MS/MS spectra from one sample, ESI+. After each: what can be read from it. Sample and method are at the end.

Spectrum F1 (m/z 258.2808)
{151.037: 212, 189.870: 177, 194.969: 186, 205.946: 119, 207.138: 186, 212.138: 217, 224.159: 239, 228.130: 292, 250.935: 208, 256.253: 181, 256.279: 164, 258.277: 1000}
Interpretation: Ion formula probably C16H36NO+. A better scan would help confirm this. Much of the strong signal is not assigned to this ion. Retention 11.0 min.

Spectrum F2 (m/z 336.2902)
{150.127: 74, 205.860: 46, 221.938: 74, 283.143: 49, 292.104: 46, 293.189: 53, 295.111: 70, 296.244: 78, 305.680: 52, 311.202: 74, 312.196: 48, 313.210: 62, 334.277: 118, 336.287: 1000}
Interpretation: Ion formula probably C21H38NO2+. Retention 11.3 min.

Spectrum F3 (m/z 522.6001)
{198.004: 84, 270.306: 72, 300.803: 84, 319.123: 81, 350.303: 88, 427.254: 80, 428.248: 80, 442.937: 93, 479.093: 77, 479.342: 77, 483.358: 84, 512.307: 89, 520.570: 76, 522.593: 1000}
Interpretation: Ion formula probably C36H76N+. A better scan would help confirm this. Retention 12.1 min.

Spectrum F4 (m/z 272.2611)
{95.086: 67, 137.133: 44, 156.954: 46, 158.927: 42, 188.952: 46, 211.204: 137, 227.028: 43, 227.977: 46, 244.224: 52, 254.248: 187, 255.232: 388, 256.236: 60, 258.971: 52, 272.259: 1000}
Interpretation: Tentatively Myristoyl Ethanolamide, CCCCCCCCCCCCCC(=O)NCCO or a related isomer (C16H33NO2, [M+H]+). Retention 9.4 min.
Chance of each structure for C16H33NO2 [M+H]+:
- Myristoyl Ethanolamide, CCCCCCCCCCCCCC(=O)NCCO 0.31
- something else 0.69
Peaks:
- 272.259: precursor
- 255.232: C16H31O2+ (NH3 lost)
- 254.248: C16H32NO+ (H2O lost)
- 244.224: C14H30NO2+ (C2H4 lost)
- 211.204: C14H27O+ (C2H7NO lost)
- 137.133: C10H17+
- 95.086: C7H11+

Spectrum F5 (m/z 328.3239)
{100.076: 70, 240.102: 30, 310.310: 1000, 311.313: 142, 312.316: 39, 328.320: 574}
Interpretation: Likely formula C20H41NO2 ([M+H]+, ion C20H42NO2+). Retention 9.3 min.
Peaks:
- 328.320: precursor
- 310.310: C20H40NO+ (H2O lost)
- 100.076: C5H10NO+

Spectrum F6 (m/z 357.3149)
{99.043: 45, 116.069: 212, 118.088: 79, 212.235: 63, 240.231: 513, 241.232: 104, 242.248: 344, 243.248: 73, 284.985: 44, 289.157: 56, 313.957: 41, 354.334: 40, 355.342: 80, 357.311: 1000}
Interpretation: By mass alone: 116.069 C5H10NO2+. Ranked ion formulas (unconfirmed): C20H41N2O3+ 0.23. Retention 8.9 min.

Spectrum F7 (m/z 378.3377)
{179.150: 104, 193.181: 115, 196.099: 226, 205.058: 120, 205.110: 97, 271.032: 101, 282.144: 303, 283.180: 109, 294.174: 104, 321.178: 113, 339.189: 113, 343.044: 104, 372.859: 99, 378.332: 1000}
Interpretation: Ion formula probably C22H45NNaO2+. Another ion of the same compound would help confirm this. Much of the strong signal is not assigned to this ion. Retention 9.5 min.

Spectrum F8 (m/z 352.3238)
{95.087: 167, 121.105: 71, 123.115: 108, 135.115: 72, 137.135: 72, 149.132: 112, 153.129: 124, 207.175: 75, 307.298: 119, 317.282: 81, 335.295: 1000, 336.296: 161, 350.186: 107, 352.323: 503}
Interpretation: Ion formula probably C22H42NO2+. Retention 11.2 min.
Peaks:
- 352.323: precursor
- 335.295: C22H39O2+ (NH3 lost)
- 317.282: C22H37O+ (H2O + NH3 lost)
- 307.298: C21H39O+ (CH3NO lost)
- 207.175: C14H23O+
- 149.132: C11H17+
- 135.115: C10H15+
- 123.115: C9H15+
- 95.087: C7H11+

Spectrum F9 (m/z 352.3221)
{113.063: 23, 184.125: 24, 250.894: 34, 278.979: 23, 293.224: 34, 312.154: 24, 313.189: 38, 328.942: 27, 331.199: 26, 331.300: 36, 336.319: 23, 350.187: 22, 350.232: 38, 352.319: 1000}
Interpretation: Ion formula probably C20H43NNaO2+. Another ion of the same compound would help confirm this. Retention 9.1 min.

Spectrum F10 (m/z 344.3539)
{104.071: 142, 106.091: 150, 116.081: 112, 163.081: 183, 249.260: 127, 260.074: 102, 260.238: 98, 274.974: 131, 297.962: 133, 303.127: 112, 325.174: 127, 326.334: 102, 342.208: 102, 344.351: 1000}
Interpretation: Ion formula probably C21H46NO2+. A better scan would help confirm this. Retention 9.5 min.

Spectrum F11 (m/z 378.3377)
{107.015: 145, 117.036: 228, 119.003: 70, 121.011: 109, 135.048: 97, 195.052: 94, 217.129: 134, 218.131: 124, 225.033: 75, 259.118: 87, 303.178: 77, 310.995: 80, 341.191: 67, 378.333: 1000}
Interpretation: Ion formula probably C22H45NNaO2+. Another ion of the same compound would help confirm this. Retention 9.4 min.

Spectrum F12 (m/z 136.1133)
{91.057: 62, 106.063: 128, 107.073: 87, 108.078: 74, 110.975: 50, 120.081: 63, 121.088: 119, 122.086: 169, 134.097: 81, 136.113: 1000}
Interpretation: Composition C9H14N+; not identified further. Retention 10.8 min.

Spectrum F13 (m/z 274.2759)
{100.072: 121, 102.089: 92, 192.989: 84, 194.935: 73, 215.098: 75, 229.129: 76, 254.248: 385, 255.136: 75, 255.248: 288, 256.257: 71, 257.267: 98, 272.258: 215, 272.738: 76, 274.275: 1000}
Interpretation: Ion formula probably C16H36NO2+. Retention 7.4 min.

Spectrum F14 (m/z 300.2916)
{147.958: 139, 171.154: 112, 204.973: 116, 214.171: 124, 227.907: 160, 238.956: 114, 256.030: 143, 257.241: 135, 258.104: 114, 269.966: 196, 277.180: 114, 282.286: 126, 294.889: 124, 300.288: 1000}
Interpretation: Ion formula probably C18H38NO2+. Much of the strong signal is not assigned to this ion. Retention 7.4 min.

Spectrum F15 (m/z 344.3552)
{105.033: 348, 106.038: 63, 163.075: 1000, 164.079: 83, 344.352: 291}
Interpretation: Ion formula probably C21H46NO2+. Retention 9.6 min.

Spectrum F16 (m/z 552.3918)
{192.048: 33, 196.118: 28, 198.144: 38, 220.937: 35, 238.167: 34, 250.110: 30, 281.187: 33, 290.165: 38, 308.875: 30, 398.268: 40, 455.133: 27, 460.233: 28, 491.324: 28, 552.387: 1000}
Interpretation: Ion formula probably C29H55NNaO7+. Another ion of the same compound would help confirm this. Retention 11.4 min.

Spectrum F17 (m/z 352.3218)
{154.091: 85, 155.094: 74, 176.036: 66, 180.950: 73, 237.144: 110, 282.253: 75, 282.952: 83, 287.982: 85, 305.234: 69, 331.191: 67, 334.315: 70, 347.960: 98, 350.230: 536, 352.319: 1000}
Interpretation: Ion formula probably C20H43NNaO2+. Another ion of the same compound would help confirm this. Retention 9.1 min.

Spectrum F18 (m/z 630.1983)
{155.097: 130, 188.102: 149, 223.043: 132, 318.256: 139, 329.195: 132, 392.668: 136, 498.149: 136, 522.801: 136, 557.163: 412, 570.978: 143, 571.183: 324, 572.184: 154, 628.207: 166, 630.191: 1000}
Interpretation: Neutral losses: C5H8O4 to 498.149. Retention 9.2 min.

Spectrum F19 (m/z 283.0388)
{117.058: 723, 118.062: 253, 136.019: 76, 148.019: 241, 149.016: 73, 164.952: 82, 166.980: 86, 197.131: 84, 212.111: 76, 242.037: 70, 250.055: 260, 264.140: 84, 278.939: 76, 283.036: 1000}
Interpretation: Ranked ion formulas (unconfirmed): C11H11N2O5S+ 0.32. Retention 8.6 min.

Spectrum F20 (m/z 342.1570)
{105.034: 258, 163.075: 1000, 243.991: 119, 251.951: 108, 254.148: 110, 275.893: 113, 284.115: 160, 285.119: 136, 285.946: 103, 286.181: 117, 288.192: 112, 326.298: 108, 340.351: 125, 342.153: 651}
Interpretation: Ranked ion formulas (unconfirmed): C16H24NO7+ 0.09. Retention 9.3 min.

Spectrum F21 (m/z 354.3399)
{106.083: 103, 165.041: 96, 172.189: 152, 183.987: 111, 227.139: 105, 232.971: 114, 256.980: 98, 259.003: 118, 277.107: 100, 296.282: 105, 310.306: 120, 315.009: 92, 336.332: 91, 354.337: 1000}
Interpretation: Ion formula probably C22H44NO2+. A better scan would help confirm this. Retention 8.8 min.

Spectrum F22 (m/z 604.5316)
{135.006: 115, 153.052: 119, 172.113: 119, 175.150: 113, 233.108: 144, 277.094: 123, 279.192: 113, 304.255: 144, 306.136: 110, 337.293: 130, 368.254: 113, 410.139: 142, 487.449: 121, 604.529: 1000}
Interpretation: Composition C36H71NNaO4+; not identified further. Another ion of the same compound would help confirm this. Retention 12.1 min.

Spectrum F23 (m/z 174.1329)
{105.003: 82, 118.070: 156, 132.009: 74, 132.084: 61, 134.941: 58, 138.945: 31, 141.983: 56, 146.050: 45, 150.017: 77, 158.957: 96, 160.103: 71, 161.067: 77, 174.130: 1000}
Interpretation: Neutral losses: C3H6 to 132.084, C4H8 to 118.070. Retention 8.0 min.

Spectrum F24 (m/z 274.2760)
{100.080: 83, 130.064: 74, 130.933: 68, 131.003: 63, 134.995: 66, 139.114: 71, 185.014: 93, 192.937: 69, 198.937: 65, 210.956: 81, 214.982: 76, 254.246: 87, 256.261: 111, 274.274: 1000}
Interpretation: Ion formula probably C16H36NO2+. Retention 7.4 min.

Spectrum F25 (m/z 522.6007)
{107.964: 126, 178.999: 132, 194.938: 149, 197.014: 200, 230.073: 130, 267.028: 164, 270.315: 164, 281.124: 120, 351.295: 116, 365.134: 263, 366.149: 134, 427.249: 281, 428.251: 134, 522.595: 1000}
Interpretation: Ion formula probably C36H76N+. A better scan would help confirm this. Much of the strong signal is not assigned to this ion. Retention 12.0 min.

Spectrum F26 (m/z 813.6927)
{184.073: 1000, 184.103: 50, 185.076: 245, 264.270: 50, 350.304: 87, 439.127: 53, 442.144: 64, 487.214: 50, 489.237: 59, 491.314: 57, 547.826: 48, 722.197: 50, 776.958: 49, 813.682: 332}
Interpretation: Likely the lipid SM 42:2;O2 (C47H93N2O6P, [M+H]+). Retention 12.0 min.
Peaks:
- 813.682: precursor
- 350.304: C22H40NO2+
- 264.270: C18H34N+
- 184.073: C5H15NO4P+

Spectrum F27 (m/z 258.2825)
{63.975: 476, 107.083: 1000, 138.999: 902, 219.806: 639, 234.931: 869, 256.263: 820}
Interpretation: Ion formula probably C16H36NO+. A better scan would help confirm this. Retention 11.5 min.

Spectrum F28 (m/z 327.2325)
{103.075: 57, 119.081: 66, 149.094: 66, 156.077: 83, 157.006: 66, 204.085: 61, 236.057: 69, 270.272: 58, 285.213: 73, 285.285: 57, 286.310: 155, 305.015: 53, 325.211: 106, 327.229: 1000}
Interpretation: Composition C20H32NaO2+; not identified further. Another ion of the same compound would help confirm this. Retention 10.6 min.

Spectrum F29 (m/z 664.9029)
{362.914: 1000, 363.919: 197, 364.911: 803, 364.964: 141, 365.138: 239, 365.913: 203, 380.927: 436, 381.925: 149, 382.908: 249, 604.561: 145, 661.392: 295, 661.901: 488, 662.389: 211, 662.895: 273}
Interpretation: Reads as inorganic or metal-containing ion. A better scan would help confirm this. Retention 9.8 min.

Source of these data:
Species: Streptococcus mutans
Acquired on: maXis
Material: biofilm extract
Study: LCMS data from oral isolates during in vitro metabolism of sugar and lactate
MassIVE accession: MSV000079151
